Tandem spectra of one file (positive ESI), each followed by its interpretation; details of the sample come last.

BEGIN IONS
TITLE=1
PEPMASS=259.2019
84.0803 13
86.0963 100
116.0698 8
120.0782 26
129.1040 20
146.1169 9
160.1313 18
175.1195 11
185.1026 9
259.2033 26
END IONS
Ion C13H27N2O3+, likely [M+H]+ of C13H26N2O3; structure open. This scan alone may not settle the call. Observed at 187 s.

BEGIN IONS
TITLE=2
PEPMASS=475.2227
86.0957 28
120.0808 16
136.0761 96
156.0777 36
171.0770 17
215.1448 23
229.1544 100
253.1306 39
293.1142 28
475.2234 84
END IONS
Ion C20H35N4O7S+, likely [M+H]+ of C20H34N4O7S; structure open. This scan alone may not settle the call. Observed at 171 s.

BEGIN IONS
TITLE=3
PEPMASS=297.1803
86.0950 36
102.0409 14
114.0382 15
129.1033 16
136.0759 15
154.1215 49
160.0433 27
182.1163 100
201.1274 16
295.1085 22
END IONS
Best ion formula, uncertain: C15H25N2O4+. This scan alone may not settle the call. Observed at 179 s.

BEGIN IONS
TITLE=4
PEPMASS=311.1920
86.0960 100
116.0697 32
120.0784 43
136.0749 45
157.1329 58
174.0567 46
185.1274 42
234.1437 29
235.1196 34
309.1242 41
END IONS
Small ions: 86.0960 C5H12N+. Commonly read as 86.0960 (leucine or isoleucine immonium), though other structures fit. Formula: undetermined. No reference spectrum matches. Observed at 175 s.

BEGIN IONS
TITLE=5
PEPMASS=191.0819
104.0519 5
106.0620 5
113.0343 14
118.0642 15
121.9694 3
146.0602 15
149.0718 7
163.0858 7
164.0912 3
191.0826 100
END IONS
Precursor loses C2H2O to 149.0718, CH3NO to 146.0602, C6H6 to 113.0343. Best ion formula, uncertain: C10H11N2O2+. This scan alone may not settle the call. Observed at 171 s.

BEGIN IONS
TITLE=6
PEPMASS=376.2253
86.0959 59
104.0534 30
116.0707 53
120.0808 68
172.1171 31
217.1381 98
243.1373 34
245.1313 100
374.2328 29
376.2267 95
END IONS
Small ions: 120.0808 C8H10N+, 116.0707 C5H10NO2+, 86.0959 C5H12N+. Commonly read as 120.0808 (phenylalanine immonium), 86.0959 (leucine or isoleucine immonium), though other structures fit. Formula: undetermined. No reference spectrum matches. Observed at 178 s.

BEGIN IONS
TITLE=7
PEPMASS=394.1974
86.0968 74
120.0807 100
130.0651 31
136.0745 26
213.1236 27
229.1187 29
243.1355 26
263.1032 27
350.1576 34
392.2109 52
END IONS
Small ions: 130.0651 C9H8N+, 120.0807 C8H10N+, 86.0968 C5H12N+. Commonly read as 130.0651 (indole methylene), 120.0807 (phenylalanine immonium), 86.0968 (leucine or isoleucine immonium), though other structures fit. Formula: undetermined. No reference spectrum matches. Observed at 174 s.

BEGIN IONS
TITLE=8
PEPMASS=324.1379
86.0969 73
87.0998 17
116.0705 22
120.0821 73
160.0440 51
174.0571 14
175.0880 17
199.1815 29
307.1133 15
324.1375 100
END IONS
Best ion formula, uncertain: C15H22N3O3S+. Observed at 178 s.

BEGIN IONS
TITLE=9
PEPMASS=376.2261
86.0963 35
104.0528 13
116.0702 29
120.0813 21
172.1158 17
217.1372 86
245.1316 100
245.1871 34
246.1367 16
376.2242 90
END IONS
Small ions: 120.0813 C8H10N+, 116.0702 C5H10NO2+, 86.0963 C5H12N+. Commonly read as 120.0813 (phenylalanine immonium), 86.0963 (leucine or isoleucine immonium), though other structures fit. Candidate ion formulas, none certain: C17H34N3O4S+, score 0.85. If right, neutral C17H33N3O4S, [M+H]+. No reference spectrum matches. Observed at 180 s.

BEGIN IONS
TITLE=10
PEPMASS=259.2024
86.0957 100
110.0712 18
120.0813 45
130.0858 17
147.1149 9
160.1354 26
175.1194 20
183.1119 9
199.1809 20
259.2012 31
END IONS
Precursor loses C2H4O2 to 199.1809. Ion C13H27N2O3+, likely [M+H]+ of C13H26N2O3; structure open. This scan alone may not settle the call. Observed at 186 s.

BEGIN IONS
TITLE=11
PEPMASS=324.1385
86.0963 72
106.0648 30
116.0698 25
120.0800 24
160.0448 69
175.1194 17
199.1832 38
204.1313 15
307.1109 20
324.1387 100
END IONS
Best ion formula, uncertain: C15H22N3O3S+. May be an in-source fragment. Observed at 179 s.

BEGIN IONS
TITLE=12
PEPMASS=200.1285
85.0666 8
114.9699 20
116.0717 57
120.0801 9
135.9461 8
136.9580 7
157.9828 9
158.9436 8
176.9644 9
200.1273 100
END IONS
Ion C10H18NO3+, likely [M+H]+ of C10H17NO3; structure open. Observed at 172 s.

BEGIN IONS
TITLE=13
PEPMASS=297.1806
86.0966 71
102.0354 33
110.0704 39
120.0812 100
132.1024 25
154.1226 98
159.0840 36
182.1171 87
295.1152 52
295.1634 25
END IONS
Ion C15H25N2O4+, likely [M+H]+ of C15H24N2O4; structure open. Observed at 178 s.

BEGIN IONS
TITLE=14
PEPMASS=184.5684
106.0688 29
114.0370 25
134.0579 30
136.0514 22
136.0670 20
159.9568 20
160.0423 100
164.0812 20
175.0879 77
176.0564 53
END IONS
Formula: undetermined. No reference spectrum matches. Observed at 178 s.

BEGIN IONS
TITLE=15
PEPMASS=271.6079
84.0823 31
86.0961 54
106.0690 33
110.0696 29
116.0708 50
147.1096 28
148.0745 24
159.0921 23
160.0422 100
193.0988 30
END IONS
Formula: undetermined. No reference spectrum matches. Observed at 181 s.

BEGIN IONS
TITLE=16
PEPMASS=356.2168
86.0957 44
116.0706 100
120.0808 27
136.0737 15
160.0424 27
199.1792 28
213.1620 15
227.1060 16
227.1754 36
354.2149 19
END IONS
Precursor loses C5H7NO3 to 227.1754. Best ion formula, uncertain: C17H30N3O5+. This scan alone may not settle the call. Observed at 185 s.

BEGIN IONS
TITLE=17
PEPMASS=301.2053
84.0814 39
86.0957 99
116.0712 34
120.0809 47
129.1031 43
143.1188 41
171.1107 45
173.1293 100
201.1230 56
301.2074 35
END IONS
Small ions: 86.0957 C5H12N+, 84.0814 C5H10N+. Commonly read as 86.0957 (leucine or isoleucine immonium), 84.0814 (lysine or pipecolate immonium), though other structures fit. Formula: undetermined. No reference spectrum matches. Observed at 186 s.

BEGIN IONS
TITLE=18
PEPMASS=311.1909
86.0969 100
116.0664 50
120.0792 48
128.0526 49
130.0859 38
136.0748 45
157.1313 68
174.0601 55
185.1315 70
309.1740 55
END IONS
Small ions: 86.0969 C5H12N+. Commonly read as 86.0969 (leucine or isoleucine immonium), though other structures fit. Formula: undetermined. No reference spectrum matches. Observed at 177 s.

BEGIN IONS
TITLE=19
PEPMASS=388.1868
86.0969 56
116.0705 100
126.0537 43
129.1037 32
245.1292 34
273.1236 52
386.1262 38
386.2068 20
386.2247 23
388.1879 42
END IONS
Ion C20H26N3O5+, likely [M+H]+ of C20H25N3O5; structure open. Observed at 184 s.

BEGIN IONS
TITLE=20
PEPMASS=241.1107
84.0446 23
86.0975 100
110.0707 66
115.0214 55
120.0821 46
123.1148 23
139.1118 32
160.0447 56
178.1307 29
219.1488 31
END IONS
Small ions: 139.1118 C9H15O+, 110.0707 C5H8N3+, 84.0446 C4H6NO+. Commonly read as 110.0707 (histidine immonium), 84.0446 (glutamate or glutamine fragment), though other structures fit. Formula: undetermined. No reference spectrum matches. Observed at 186 s.

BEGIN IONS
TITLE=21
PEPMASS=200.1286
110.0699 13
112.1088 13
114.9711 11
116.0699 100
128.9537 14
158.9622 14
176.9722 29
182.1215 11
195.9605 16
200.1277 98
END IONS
Ion C10H18NO3+, likely [M+H]+ of C10H17NO3; structure open. Observed at 173 s.

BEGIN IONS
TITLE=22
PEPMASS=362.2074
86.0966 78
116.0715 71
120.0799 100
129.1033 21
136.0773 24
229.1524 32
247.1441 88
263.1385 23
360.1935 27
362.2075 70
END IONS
Best ion formula, uncertain: C19H28N3O4+. Observed at 187 s.

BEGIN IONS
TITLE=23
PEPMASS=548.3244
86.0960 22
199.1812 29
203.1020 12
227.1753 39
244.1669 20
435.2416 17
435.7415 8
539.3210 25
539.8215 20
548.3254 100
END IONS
Small ions: 86.0960 C5H12N+. Commonly read as 86.0960 (leucine or isoleucine immonium), though other structures fit. Formula: undetermined. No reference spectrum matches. Observed at 179 s.

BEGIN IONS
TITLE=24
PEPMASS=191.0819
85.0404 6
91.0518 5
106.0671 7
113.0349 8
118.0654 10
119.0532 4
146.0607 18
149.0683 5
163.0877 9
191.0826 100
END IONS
Precursor loses CO to 163.0877, CH3NO to 146.0607, C6H6 to 113.0349. Ion C10H11N2O2+, likely [M+H]+ of C10H10N2O2; structure open. Observed at 174 s.

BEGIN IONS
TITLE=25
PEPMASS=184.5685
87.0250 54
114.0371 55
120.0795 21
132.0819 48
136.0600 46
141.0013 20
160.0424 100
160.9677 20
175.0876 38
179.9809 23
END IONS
Formula: undetermined. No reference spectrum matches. Observed at 177 s.

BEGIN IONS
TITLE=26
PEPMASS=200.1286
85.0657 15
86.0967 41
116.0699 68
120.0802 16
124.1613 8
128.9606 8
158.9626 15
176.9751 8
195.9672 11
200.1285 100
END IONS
Ion C10H18NO3+, likely [M+H]+ of C10H17NO3; structure open. Likely class: Carboxylic acids and derivatives. Observed at 175 s.

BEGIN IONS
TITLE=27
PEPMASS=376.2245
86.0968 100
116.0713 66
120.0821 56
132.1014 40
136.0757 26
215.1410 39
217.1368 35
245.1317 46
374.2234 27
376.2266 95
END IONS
Small ions: 136.0757 C8H10NO+, 116.0713 C5H10NO2+, 86.0968 C5H12N+. Commonly read as 136.0757 (tyrosine immonium), 86.0968 (leucine or isoleucine immonium), though other structures fit. Formula: undetermined. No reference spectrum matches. Observed at 177 s.

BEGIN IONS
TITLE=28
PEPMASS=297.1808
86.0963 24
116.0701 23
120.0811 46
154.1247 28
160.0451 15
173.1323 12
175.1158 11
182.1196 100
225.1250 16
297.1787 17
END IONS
Best ion formula, uncertain: C15H25N2O4+. Much of the strong signal is not assigned to this ion. Observed at 177 s.

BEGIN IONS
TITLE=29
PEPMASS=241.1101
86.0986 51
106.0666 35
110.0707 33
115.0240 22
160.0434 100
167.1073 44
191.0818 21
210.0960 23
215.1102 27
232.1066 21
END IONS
Small ions: 110.0707 C5H8N3+. Commonly read as 110.0707 (histidine immonium), though other structures fit. Formula: undetermined. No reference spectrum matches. Observed at 182 s.

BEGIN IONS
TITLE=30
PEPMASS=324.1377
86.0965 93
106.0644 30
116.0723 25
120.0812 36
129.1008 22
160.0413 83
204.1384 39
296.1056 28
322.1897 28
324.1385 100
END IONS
Best ion formula, uncertain: C15H22N3O3S+. May be an in-source fragment. Observed at 180 s.

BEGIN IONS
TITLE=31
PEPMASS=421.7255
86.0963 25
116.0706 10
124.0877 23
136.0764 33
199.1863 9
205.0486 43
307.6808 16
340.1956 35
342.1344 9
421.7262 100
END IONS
Small ions: 136.0764 C8H10NO+, 116.0706 C5H10NO2+, 86.0963 C5H12N+. Commonly read as 136.0764 (tyrosine immonium), 86.0963 (leucine or isoleucine immonium), though other structures fit. Formula: undetermined. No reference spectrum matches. Observed at 177 s.

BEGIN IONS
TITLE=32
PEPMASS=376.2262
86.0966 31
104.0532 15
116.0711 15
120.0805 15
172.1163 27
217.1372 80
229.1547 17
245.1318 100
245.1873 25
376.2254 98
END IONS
Best ion formula, uncertain: C17H34N3O4S+. This scan alone may not settle the call. Observed at 182 s.
Chance of each structure for C17H33N3O4S [M+H]+: 0.10 Met-Ile-Leu, CCC(C)C(NC(=O)C(N)CCSC)C(=O)NC(CC(C)C)C(=O)O; 0.06 Met-Leu-Leu, CSCCC(N)C(=O)NC(CC(C)C)C(=O)NC(CC(C)C)C(=O)O; 0.05 Ile-Met-Leu, CCC(C)C(N)C(=O)NC(CCSC)C(=O)NC(CC(C)C)C(=O)O; 0.05 Met-Ile-Ile, CCC(C)C(NC(=O)C(NC(=O)C(N)CCSC)C(C)CC)C(=O)O; 0.04 Leu-Met-Ile, CCC(C)C(NC(=O)C(CCSC)NC(=O)C(N)CC(C)C)C(=O)O; 0.70 not listed

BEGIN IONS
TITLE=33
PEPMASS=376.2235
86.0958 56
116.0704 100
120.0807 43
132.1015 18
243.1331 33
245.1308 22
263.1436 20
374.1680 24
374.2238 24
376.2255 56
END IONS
Ion C20H30N3O4+, likely [M+H]+ of C20H29N3O4; structure open. Observed at 175 s.
Chance of each structure for C20H29N3O4 [M+H]+: 0.20 Ile-Phe-Pro, CCC(C)C(N)C(=O)NC(Cc1ccccc1)C(=O)N1CCCC1C(=O)O; 0.16 Leu-Phe-Pro, CC(C)CC(N)C(=O)NC(Cc1ccccc1)C(=O)N1CCCC1C(=O)O; 0.08 Phe-Ile-Pro, CCC(C)C(NC(=O)C(N)Cc1ccccc1)C(=O)N1CCCC1C(=O)O; 0.04 Phe-Leu-Pro, CC(C)CC(NC(=O)C(N)Cc1ccccc1)C(=O)N1CCCC1C(=O)O; 0.52 not listed

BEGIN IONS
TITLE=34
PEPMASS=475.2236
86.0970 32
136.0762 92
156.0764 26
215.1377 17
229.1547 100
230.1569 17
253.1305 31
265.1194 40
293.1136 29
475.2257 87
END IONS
Small ions: 156.0764 C6H10N3O2+, 136.0762 C8H10NO+, 86.0970 C5H12N+. Commonly read as 136.0762 (tyrosine immonium), 86.0970 (leucine or isoleucine immonium), though other structures fit. Formula: undetermined. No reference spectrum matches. Observed at 170 s.

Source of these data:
Source: Mus musculus
Acquired on: maXis
Preparation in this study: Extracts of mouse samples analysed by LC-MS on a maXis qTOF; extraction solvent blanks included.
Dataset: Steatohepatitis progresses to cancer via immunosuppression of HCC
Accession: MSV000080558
